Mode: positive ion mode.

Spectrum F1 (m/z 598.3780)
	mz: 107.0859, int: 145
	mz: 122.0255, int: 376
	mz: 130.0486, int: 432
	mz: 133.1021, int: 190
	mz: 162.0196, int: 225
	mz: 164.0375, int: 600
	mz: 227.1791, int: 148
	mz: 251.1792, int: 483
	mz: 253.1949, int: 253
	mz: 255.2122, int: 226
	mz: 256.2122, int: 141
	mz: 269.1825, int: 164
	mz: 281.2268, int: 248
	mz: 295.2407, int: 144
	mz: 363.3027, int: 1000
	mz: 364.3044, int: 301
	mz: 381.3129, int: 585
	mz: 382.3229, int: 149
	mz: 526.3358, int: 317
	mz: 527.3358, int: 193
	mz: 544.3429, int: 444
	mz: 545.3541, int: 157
Mass differences fit 3 H2O to 544.3429. Fragments with one fitting formula: 130.0486 C5H8NO3+, 107.0859 C8H11+. No formula scored well. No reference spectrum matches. RT = 5.5 min

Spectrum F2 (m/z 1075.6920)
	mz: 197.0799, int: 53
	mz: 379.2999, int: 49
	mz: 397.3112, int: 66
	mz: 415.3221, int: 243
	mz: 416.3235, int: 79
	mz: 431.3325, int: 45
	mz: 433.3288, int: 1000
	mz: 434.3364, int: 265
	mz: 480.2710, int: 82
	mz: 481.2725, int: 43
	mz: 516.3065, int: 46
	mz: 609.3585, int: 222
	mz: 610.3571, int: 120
Likely the lipid LPC 18:1;O (C26H52NO8P, [2M+H]+). This ion alone may not settle the call. RT = 5.5 min

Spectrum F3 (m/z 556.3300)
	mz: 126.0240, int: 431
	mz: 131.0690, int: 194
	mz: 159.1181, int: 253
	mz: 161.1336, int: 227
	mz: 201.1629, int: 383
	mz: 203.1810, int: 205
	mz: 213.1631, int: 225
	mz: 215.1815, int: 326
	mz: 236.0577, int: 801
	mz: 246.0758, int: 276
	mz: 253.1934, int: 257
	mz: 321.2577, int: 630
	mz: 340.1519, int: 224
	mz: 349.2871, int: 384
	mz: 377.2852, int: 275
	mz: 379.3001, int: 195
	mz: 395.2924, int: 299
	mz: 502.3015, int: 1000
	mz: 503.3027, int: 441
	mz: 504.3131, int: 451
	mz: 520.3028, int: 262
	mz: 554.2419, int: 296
Fragments: 349.2871 C26H37+, 236.0577 C8H14NO5S+, 215.1815 C13H27S+, 201.1629 C15H21+. Likely formula C29H49NO7S ([M+H]+, ion C29H50NO7S+). Likely class: Steroids and steroid derivatives. RT = 5.3 min.
Structure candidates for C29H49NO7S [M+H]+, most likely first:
23% CC(C(=O)CCC(C)C1CCC2C3C(O)CC4CC(O)CCC4(C)C3CCC12C)C(=O)NCCS(=O)(=O)O (in silico)
77% something else

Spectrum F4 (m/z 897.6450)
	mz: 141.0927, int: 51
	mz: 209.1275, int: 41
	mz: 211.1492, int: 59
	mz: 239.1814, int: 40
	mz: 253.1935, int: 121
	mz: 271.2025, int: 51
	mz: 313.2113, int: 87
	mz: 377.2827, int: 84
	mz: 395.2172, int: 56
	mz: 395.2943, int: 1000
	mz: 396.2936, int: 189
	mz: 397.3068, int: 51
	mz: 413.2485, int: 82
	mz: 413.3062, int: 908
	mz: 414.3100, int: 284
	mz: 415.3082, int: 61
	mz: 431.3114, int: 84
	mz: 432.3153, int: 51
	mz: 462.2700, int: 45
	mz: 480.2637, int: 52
Fragment formulas: 395.2943 C27H39O2+, 377.2827 C27H37O+, 253.1935 C19H25+. Tentative composition C54H89O10+. RT = 5.3 min

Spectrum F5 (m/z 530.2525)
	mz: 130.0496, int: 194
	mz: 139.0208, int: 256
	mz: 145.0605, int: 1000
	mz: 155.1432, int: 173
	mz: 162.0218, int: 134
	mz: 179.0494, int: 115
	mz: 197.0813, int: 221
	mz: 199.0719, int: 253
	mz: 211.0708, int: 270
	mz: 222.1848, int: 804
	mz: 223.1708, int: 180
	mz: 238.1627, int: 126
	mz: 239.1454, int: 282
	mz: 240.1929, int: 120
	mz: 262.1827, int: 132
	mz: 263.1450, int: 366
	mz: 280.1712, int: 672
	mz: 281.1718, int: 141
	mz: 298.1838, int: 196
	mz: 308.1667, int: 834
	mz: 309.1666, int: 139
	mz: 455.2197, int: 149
Mass differences fit C2H5NO2 to 455.2197. Fragments with one fitting formula: 155.1432 C10H19O+, 145.0605 C5H9N2O3+, 130.0496 C5H8NO3+. Ranked ion formulas (unconfirmed): C24H40N3O8S+, score 0.18. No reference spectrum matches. RT = 5.3 min

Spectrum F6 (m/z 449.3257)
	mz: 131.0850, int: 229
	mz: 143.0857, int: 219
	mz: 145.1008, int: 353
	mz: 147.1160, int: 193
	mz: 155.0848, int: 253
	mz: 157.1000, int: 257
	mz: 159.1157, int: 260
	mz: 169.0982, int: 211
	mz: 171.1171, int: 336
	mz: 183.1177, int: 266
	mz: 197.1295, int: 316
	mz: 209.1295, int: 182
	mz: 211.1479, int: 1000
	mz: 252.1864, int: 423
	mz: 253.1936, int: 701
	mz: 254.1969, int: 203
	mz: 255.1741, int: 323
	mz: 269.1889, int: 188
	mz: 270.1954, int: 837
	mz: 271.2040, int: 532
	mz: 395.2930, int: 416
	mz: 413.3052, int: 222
Mass differences fit 2 H2O to 413.3052, 3 H2O to 395.2930. The ion is C27H45O5+. RT = 5.3 min

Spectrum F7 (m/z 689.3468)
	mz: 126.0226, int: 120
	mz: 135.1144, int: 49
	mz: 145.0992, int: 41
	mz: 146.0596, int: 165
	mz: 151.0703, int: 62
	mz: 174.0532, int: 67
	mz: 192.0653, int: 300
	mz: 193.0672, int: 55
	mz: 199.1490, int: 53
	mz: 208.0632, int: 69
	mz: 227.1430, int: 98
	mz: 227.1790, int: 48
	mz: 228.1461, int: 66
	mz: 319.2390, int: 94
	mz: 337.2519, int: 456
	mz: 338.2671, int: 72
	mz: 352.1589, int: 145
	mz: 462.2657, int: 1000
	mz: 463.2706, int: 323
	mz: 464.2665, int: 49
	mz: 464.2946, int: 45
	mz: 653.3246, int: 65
Tentative composition C36H53N2O9S+. RT = 5.4 min.
Structure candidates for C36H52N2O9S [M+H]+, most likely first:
16% CC(CCC(=O)NCCS(=O)(=O)O)C1CCC2C3C(O)CC4CC(OC(=O)CC5C(=O)Nc6ccccc65)CCC4(C)C3CC(O)C12C (in silico)
84% something else

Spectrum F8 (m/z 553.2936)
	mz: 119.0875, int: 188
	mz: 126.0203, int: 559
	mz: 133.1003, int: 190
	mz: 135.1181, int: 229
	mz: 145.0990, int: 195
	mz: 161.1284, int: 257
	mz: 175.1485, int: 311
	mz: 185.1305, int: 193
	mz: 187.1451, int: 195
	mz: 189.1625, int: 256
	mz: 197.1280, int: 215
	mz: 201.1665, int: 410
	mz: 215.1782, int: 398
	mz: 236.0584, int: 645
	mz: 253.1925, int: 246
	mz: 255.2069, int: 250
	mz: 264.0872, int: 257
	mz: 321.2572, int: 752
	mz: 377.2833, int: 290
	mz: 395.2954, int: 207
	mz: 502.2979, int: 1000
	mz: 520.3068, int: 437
Fragments with one fitting formula: 133.1003 C10H13+. No formula scored well. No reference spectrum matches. RT = 5.3 min

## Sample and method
Organism or sample type: Mus musculus
MS platform: maXis
Sample metadata: treatment: vehicle gavage; background: antibiotic treated (ampicillin, vancomycin, neomycin, metronidazole); health: healthy; method: C18 reverse phase, ESI positive, maXis Impact HD; extract: methanol-water (7:3); material: gall bladder
Title: Antibiotic Mice All Tissue
